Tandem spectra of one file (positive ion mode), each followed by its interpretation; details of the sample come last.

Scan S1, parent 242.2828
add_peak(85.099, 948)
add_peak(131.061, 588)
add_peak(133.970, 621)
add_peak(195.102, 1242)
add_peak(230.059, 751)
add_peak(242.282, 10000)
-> Ion formula probably C16H36N+. Retention time: 9.8 min.

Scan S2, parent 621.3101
add_peak(215.146, 1011)
add_peak(223.049, 3477)
add_peak(241.065, 657)
add_peak(271.200, 695)
add_peak(274.931, 620)
add_peak(279.114, 1390)
add_peak(335.179, 809) C26H23+
add_peak(397.054, 784)
add_peak(453.121, 872) C21H27O7P2+
add_peak(509.183, 4336) C25H35O7P2+
add_peak(510.179, 1049)
add_peak(565.244, 2263) C29H43O7P2+ (C4H8 lost)
add_peak(619.352, 657)
add_peak(621.310, 10000) C33H51O7P2+ precursor
-> C33H51O7P2+; most likely C33H50O7P2 as [M+H]+. No structure assigned. A better scan would help confirm this. Retention time: 9.8 min.

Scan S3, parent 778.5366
add_peak(86.096, 638) C5H12N+
add_peak(146.983, 2444) C4H4O4P+
add_peak(184.073, 10000) C5H15NO4P+
add_peak(185.076, 671)
add_peak(478.327, 787) C24H49NO6P+
add_peak(577.523, 690)
add_peak(599.499, 1515) C39H67O4+
add_peak(640.589, 400)
add_peak(723.497, 1586) C44H70NO5P+•
add_peak(724.503, 425)
add_peak(775.552, 1102)
add_peak(776.031, 425)
add_peak(776.545, 497)
add_peak(778.535, 2695) C44H77NO8P+ precursor
-> C44H77NO8P+; most likely C44H76NO8P as [M+H]+. No structure assigned. Retention time: 9.9 min.

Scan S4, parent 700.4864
add_peak(86.095, 391)
add_peak(146.981, 4202) C2H5NaO4P+
add_peak(184.072, 3374)
add_peak(282.279, 417) C18H36NO+
add_peak(313.272, 1377) C19H37O3+
add_peak(339.285, 444) C19H40NaO3+
add_peak(413.203, 400) C19H35NaO6P+
add_peak(495.445, 1456)
add_peak(517.417, 1083)
add_peak(641.416, 1048) C33H63NaO8P+ (C3H9N lost)
add_peak(642.426, 657)
add_peak(698.449, 2549)
add_peak(698.948, 1208)
add_peak(700.488, 10000) C36H72NNaO8P+ precursor
-> Probably PC 28:0, C36H72NO8P, as [M+Na]+. Retention time: 10.0 min.

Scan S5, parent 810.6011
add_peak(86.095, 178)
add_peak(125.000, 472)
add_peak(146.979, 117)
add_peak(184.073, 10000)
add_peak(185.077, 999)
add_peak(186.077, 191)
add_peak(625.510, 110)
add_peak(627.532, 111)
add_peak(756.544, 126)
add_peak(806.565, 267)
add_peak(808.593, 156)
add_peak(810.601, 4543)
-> Ion formula probably C44H86NNaO8P+. Another ion of the same compound would help confirm this. Retention time: 10.3 min.

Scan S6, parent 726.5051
add_peak(86.095, 1149) C5H12N+
add_peak(124.999, 587) C2H6O4P+
add_peak(146.982, 3030)
add_peak(184.072, 9414) C5H15NO4P+
add_peak(185.075, 974)
add_peak(521.459, 2018) C36H59NO+•
add_peak(522.460, 475)
add_peak(543.435, 1493) C35H59O4+
add_peak(544.444, 750) C31H63NO4P+
add_peak(666.489, 550)
add_peak(667.430, 1774) C37H64O8P+ (C3H9N lost)
add_peak(668.440, 1099) C37H65O8P+•
add_peak(724.987, 656)
add_peak(726.503, 10000) C40H73NO8P+ precursor
-> Tentatively the lipid PC 32:4 (C40H72NO8P, [M+H]+). A better scan would help confirm this. Retention time: 10.3 min.

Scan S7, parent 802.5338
add_peak(86.096, 1311) C5H12N+
add_peak(146.981, 2301) C2H5NaO4P+
add_peak(164.987, 598)
add_peak(184.073, 9785)
add_peak(413.298, 536)
add_peak(597.489, 732)
add_peak(619.466, 2961)
add_peak(620.480, 1919)
add_peak(621.473, 1362)
add_peak(743.462, 2198) C41H69NaO8P+ (C3H9N lost)
add_peak(744.469, 1724) C41H70NaO8P+•
add_peak(799.579, 382)
add_peak(800.561, 568)
add_peak(802.537, 10000) C44H78NNaO8P+ precursor
-> Ion formula probably C44H78NNaO8P+. Class: Glycerophospholipids. Retention time: 10.6 min.

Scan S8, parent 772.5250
add_peak(146.981, 2421)
add_peak(184.071, 10000) C5H15NO4P+
add_peak(185.075, 1263)
add_peak(195.000, 1053)
add_peak(385.272, 7607)
add_peak(386.266, 2395)
add_peak(388.265, 3843)
add_peak(478.327, 1947)
add_peak(629.552, 3579) C44H71NO+•
add_peak(630.545, 2605) C40H72NO4+
add_peak(631.509, 1815) C43H67O3+
add_peak(769.681, 1500)
add_peak(770.587, 2815)
add_peak(772.520, 9316) C45H75NO7P+ precursor
-> Ion formula probably C45H75NO7P+. Retention time: 10.7 min.

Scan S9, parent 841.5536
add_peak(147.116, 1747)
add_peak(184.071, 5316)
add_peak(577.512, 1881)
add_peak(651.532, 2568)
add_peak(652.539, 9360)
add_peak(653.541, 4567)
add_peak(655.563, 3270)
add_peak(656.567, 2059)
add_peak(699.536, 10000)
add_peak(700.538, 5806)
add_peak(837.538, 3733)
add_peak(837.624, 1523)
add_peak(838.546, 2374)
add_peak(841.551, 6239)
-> Ion formula probably C49H79NO8P+. The selected precursor is its M+1 isotope peak. Retention time: 10.9 min.

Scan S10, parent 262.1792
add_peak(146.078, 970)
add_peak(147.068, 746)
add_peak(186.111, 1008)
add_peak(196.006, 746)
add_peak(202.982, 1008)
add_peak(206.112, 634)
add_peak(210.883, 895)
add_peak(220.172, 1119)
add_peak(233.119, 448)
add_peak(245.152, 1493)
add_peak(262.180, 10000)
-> Ion formula probably C16H24NO2+. Retention time: 11.1 min.

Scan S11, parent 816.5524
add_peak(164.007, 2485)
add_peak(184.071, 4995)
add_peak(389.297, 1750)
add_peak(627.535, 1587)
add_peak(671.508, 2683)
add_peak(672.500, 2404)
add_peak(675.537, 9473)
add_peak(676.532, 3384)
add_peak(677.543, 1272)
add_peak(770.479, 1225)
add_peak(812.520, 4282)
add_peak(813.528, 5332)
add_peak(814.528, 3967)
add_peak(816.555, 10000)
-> Ion formula probably C47H79NO8P+. Retention time: 11.1 min.

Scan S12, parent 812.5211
add_peak(146.982, 833) C2H5NaO4P+
add_peak(164.006, 1050)
add_peak(184.073, 10000)
add_peak(185.072, 643)
add_peak(625.512, 838)
add_peak(626.525, 581)
add_peak(627.534, 1737)
add_peak(628.536, 631)
add_peak(671.501, 1168)
add_peak(675.540, 788)
add_peak(770.479, 592)
add_peak(808.577, 1072)
add_peak(809.592, 1307)
add_peak(810.599, 3608)
-> Ion formula probably C45H76NNaO8P+. A better scan would help confirm this. Retention time: 11.2 min.

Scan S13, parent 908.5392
add_peak(184.073, 4114)
add_peak(225.169, 1205)
add_peak(283.017, 4136) C6H13NaO9P+
add_peak(305.981, 3044)
add_peak(385.267, 1591)
add_peak(398.277, 1545) C20H42NNaO3P+
add_peak(649.514, 1023)
add_peak(723.535, 10000)
add_peak(724.537, 5591)
add_peak(725.561, 1295)
add_peak(727.560, 1295)
add_peak(738.516, 1591)
add_peak(783.566, 1000)
add_peak(908.543, 7910) C50H80NNaO10P+ precursor
-> Ion formula probably C50H80NNaO10P+. Retention time: 11.5 min.

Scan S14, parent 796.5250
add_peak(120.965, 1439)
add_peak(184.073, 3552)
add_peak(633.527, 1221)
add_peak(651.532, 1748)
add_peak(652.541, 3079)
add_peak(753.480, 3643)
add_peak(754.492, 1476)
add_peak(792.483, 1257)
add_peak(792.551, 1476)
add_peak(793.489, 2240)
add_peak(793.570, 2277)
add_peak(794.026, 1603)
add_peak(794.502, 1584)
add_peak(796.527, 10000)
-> Ion formula probably C45H76NNaO7P+. Another ion of the same compound would help confirm this. Retention time: 11.5 min.

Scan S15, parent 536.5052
add_peak(161.091, 392)
add_peak(163.069, 323)
add_peak(195.067, 334)
add_peak(221.117, 311)
add_peak(250.249, 1083)
add_peak(262.253, 10000) C18H32N+
add_peak(263.253, 2983)
add_peak(278.881, 311)
add_peak(280.260, 2166) C18H34NO+
add_peak(311.151, 323)
add_peak(518.431, 369)
add_peak(518.492, 8745) C34H64NO2+ (H2O lost)
add_peak(519.497, 1613)
add_peak(520.504, 426)
-> Tentatively the lipid Cer 34:2;O2 (C34H65NO3, [M+H]+). Retention time: 11.6 min.

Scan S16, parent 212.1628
add_peak(129.049, 598)
add_peak(130.085, 10000) C6H12NO2+ (C6H10 lost)
add_peak(152.107, 631) C9H14NO+ (C3H8O lost)
add_peak(170.194, 897)
add_peak(171.190, 598)
add_peak(179.098, 598)
add_peak(195.123, 930)
add_peak(212.160, 2393)
-> C12H22NO2+; most likely C12H21NO2 as [M+H]+. No structure assigned. Retention time: 11.9 min.
Candidates for C12H21NO2 [M+H]+, with the chance of each: 1-(cyclohexylamino)cyclopentane-1-carboxylic acid, O=C(O)C1(NC2CCCCC2)CCCC1: 0.14; cyclohexyl piperidine-2-carboxylate, O=C(OC1CCCCC1)C1CCCCN1: 0.04; cyclohexyl piperidine-1-carboxylate, O=C(OC1CCCCC1)N1CCCCC1: 0.04; other: 0.78

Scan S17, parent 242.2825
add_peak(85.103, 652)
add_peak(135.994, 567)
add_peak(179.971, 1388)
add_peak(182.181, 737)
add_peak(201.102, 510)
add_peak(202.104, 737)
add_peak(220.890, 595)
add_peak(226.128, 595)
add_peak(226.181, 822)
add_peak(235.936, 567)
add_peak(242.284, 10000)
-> Ion formula probably C16H36N+. A better scan would help confirm this. Retention time: 12.0 min.

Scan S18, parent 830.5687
add_peak(146.982, 2715)
add_peak(184.074, 6147) C12H10NO+
add_peak(185.076, 1329)
add_peak(305.977, 2091)
add_peak(625.518, 776) C41H69O4+
add_peak(647.498, 4045)
add_peak(648.505, 1897)
add_peak(651.523, 1329)
add_peak(771.489, 2646) C45H72O8P+ (C3H9N lost)
add_peak(772.493, 1329)
add_peak(773.484, 1149)
add_peak(828.453, 3171)
add_peak(828.559, 1233)
add_peak(830.570, 10000) C48H81NO8P+ precursor
-> Tentatively the lipid PC 40:8 (C48H80NO8P, [M+H]+). Retention time: 12.0 min.

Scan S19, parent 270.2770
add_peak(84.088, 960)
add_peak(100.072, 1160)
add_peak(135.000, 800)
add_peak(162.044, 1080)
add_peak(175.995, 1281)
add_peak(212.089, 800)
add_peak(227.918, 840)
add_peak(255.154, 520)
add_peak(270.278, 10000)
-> Ion formula probably C17H36NO+. A better scan would help confirm this. Retention time: 12.3 min.

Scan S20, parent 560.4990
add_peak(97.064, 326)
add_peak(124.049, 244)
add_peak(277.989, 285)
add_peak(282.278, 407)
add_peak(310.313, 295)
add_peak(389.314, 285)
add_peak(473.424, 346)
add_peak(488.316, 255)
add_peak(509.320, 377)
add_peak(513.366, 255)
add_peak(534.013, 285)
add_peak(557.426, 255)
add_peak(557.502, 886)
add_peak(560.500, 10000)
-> The ion is C34H67NNaO3+. Another ion of the same compound would help confirm this. Retention time: 12.4 min.

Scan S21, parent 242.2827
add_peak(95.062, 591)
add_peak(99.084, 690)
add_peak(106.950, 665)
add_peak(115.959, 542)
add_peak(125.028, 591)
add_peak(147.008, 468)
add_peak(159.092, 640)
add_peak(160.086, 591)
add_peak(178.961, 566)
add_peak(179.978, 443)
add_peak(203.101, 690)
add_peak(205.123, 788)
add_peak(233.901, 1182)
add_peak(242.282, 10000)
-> Ion formula probably C16H36N+. A better scan would help confirm this. Retention time: 12.4 min.

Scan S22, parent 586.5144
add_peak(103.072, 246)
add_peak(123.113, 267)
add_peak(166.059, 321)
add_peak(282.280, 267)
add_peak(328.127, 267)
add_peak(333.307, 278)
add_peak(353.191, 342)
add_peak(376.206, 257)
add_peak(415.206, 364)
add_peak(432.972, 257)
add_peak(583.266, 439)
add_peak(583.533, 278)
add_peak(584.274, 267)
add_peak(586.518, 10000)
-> The ion is C36H69NNaO3+. Another ion of the same compound would help confirm this. Retention time: 12.5 min.

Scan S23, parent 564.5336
add_peak(250.250, 1233) C17H32N+
add_peak(262.253, 10000) C18H32N+
add_peak(263.256, 1799)
add_peak(264.265, 683)
add_peak(280.263, 966) C18H34NO+
add_peak(281.270, 590)
add_peak(282.276, 451) C18H36NO+
add_peak(528.514, 446) C36H66NO+ (2 H2O lost)
add_peak(529.524, 347)
add_peak(546.526, 9678)
add_peak(547.526, 2893)
add_peak(548.530, 695)
add_peak(561.323, 1105)
add_peak(562.332, 544)
-> C36H70NO3+; most likely C36H69NO3 as [M+H]+. No structure assigned. A better scan would help confirm this. Retention time: 12.5 min.

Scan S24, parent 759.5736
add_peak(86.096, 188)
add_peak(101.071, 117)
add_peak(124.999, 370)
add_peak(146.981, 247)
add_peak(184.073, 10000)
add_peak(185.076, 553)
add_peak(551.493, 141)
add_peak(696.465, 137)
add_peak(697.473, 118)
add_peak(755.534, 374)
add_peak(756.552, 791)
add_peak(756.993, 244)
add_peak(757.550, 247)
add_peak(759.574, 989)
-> Tentatively the lipid PC 34:2 (C42H80NO8P, [M+H]+). The selected precursor is its M+1 isotope peak. Retention time: 12.6 min.

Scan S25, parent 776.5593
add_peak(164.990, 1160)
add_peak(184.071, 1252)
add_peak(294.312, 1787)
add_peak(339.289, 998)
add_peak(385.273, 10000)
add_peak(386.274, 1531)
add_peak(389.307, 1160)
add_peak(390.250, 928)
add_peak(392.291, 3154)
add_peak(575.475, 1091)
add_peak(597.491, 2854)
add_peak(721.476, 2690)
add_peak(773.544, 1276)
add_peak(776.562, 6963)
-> Not annotated. Retention time: 13.1 min.

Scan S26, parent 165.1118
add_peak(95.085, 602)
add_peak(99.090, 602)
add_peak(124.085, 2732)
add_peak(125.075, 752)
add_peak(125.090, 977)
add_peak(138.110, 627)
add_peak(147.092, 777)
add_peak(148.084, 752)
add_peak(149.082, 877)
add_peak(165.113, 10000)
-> Losses from the precursor: NH3 to 148.084. Retention time: 13.2 min.

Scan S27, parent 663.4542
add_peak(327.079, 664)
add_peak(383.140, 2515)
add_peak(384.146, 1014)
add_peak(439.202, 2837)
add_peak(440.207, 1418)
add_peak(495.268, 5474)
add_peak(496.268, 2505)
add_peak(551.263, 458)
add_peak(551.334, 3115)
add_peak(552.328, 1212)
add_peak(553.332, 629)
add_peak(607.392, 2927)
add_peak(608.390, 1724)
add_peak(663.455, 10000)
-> The ion is C42H64O4P+. Retention time: 13.4 min.

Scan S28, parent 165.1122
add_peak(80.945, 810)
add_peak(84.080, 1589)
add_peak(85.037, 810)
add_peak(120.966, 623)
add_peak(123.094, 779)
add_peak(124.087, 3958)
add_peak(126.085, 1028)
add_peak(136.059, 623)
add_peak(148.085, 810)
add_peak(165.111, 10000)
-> Losses from the precursor: NH3 to 148.085. Candidate ion formulas, none certain: C8H13N4+, score 0.62. Under C8H13N4+: fragments: 124.087 C6H10N3+, 84.080 C5H10N+. Retention time: 13.6 min.

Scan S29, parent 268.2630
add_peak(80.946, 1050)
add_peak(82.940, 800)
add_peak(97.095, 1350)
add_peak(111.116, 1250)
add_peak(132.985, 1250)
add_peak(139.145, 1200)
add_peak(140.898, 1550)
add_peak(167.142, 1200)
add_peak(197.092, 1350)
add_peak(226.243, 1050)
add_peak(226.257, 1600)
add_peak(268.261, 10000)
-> Ion formula probably C17H34NO+. The call may need more than this one scan. Retention time: 14.0 min.

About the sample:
Organism: Mus musculus
MS platform: maXis
Sample metadata: health: autism spectrum disorder model
Project: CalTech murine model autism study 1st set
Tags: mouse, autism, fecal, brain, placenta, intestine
